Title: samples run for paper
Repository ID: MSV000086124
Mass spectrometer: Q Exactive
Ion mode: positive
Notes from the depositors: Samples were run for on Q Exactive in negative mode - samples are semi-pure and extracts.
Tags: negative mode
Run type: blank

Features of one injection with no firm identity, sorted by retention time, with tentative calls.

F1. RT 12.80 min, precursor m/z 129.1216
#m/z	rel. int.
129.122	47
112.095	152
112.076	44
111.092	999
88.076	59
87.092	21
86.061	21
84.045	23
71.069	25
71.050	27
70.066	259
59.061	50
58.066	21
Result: Composition C6H14N3+; not identified further. What was isolated is the M+1 isotope of that ion.

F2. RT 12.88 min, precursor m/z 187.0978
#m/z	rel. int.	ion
187.098	999	C10H11N4+ precursor
165.090	36
165.078	38
161.083	84	C8H9N4+
160.087	57	C9H10N3+
160.075	33
159.067	57	C8H7N4+
159.021	50
148.075	65
147.079	344
147.067	155	C7H7N4+
147.055	36
146.072	158	C8H8N3+
146.059	65
145.064	35
144.055	38	C8H6N3+
120.056	52	C6H6N3+
119.060	36	C7H7N2+
106.053	54
106.040	55	C5H4N3+
105.045	48	C6H5N2+
65.027	130
Result: Ion formula probably C10H11N4+.

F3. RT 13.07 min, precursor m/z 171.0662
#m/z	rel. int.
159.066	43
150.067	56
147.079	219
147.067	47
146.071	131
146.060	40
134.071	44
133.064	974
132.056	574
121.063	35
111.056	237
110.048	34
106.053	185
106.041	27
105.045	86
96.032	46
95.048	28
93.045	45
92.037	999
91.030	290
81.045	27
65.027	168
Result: Formula candidates: C9H7N4+ 0.39.

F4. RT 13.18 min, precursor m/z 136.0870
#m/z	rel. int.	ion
136.087	999	C7H10N3+ precursor
134.071	630
120.056	30
119.061	36
110.072	59	C5H8N3+
109.076	392	C6H9N2+
108.069	34
96.069	241
96.056	30
95.061	254	C5H7N2+
95.056	72
94.053	642
94.048	107
93.045	959	C5H5N2+
84.032	94
83.025	28
81.045	23
69.045	21
68.050	111	C4H6N+
56.038	22
55.042	24
54.035	52	C3H4N+
Result: Likely formula C7H9N3 ([M+H]+, ion C7H10N3+).

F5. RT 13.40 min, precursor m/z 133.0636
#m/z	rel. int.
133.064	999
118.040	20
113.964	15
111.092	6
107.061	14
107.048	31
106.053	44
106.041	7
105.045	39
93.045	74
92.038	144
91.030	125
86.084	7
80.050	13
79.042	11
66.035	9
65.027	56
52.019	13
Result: Neutral losses: HCN to 106.053. By mass alone: 66.035 C4H4N+.

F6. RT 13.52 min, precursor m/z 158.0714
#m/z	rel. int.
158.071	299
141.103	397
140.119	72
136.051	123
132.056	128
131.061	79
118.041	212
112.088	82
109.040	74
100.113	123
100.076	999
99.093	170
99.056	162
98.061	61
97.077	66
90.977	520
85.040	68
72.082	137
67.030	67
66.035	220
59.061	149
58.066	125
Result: By mass alone: 99.056 C4H7N2O+, 67.030 C3H3N2+, 66.035 C4H4N+.

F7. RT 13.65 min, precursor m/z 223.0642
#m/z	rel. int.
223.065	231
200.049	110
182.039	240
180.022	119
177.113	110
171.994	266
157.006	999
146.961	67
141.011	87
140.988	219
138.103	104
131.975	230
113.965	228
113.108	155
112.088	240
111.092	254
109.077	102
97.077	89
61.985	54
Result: Reads as iron adduct ion (FeC8H18NONa+).

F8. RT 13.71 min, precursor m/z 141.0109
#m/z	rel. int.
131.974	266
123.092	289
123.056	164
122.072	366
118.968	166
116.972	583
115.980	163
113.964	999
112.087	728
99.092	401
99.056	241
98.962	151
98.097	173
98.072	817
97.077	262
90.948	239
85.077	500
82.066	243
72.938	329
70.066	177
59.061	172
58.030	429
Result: No annotation.

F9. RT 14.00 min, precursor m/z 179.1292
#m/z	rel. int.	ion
179.129	750	C9H15N4+ precursor
162.103	119	C9H12N3+
161.082	52
155.975	98
154.097	222
151.098	51	C7H11N4+
139.098	46	C6H11N4+
138.102	178	C7H12N3+
138.086	37
137.964	36
137.107	157	C8H13N2+
137.082	999	C6H9N4+
136.087	475	C7H10N3+
124.087	37
112.087	62	C5H10N3+
111.092	61	C6H11N2+
111.079	54
110.072	119	C5H8N3+
109.076	131	C6H9N2+
97.076	64	C5H9N2+
95.061	234	C5H7N2+
68.050	67	C4H6N+
Result: Ion formula probably C9H15N4+. The call may need more than this one scan.

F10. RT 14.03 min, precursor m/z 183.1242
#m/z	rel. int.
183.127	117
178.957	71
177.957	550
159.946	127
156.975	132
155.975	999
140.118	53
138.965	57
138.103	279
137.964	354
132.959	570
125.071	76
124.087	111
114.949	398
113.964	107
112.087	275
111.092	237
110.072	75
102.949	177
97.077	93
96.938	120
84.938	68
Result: Ion formula probably C8H15N4O+. This ion alone may not settle the call. Much of the strong signal is not assigned to this ion.

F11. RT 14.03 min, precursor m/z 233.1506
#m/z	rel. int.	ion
233.151	999	C11H17N6+ precursor
216.126	157	C11H14N5+
192.125	189	C9H14N5+
191.129	290	C10H15N4+
189.114	139	C10H13N4+
175.098	322	C9H11N4+
151.098	214	C7H11N4+
150.103	187	C8H12N3+
149.083	328	C7H9N4+
138.102	164	C7H12N3+
134.071	145	C7H8N3+
125.083	419	C5H9N4+
124.087	278	C6H10N3+
123.092	151	C7H11N2+
122.072	146	C6H8N3+
112.087	259	C5H10N3+
111.092	212	C6H11N2+
110.072	827	C5H8N3+
109.076	177	C6H9N2+
97.077	184	C5H9N2+
85.077	228	C4H9N2+
60.057	272
Result: Likely formula C11H16N6 ([M+H]+, ion C11H17N6+).

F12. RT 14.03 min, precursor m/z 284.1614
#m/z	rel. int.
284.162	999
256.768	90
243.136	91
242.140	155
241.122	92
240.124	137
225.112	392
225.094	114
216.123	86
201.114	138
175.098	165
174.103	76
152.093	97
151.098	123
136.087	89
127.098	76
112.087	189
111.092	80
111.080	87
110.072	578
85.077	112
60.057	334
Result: By mass alone: 85.077 C4H9N2+. Formula candidates: C13H22N3O4+ 0.34.

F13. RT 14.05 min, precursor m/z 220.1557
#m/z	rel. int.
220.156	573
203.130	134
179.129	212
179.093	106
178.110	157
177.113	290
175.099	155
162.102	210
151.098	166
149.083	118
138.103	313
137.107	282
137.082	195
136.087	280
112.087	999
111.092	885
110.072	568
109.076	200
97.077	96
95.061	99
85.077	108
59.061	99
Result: Neutral losses: NH3 to 203.130, C3H6 to 178.110, C2H7N to 175.099. Formula candidates: C11H18N5+ 0.76. Under C11H18N5+: fragment formulas: 203.130 C11H15N4+, 179.129 C9H15N4+, 178.110 C8H12N5+, 175.099 C9H11N4+, 162.102 C9H12N3+, 151.098 C7H11N4+, 149.083 C7H9N4+, 138.103 C7H12N3+, 137.107 C8H13N2+, 137.082 C6H9N4+, 136.087 C7H10N3+, 112.087 C5H10N3+, 111.092 C6H11N2+, 110.072 C5H8N3+, 109.076 C6H9N2+, 97.077 C5H9N2+, 95.061 C5H7N2+, 85.077 C4H9N2+, 59.061 C2H7N2+.

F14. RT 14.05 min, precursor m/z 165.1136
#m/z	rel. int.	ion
165.113	805	C8H13N4+ precursor
148.087	307	C8H10N3+
133.975	167
131.974	78
125.095	67
125.082	329	C5H9N4+
124.087	392	C6H10N3+
123.092	189	C7H11N2+
123.067	87	C5H7N4+
122.072	134	C6H8N3+
116.972	231
115.964	999
114.966	87
113.964	186
111.092	65	C6H11N2+
111.079	79
110.071	82	C5H8N3+
107.061	159	C6H7N2+
97.076	63	C5H9N2+
83.061	199	C4H7N2+
72.938	71
59.061	62	C2H7N2+
Result: Ion formula probably C8H13N4+.

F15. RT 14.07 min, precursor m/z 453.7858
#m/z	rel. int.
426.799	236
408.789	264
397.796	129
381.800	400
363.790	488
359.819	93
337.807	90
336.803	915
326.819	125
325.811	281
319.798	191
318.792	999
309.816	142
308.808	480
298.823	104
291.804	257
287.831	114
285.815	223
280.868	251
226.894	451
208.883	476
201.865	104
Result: Likely inorganic or metal-containing ion.
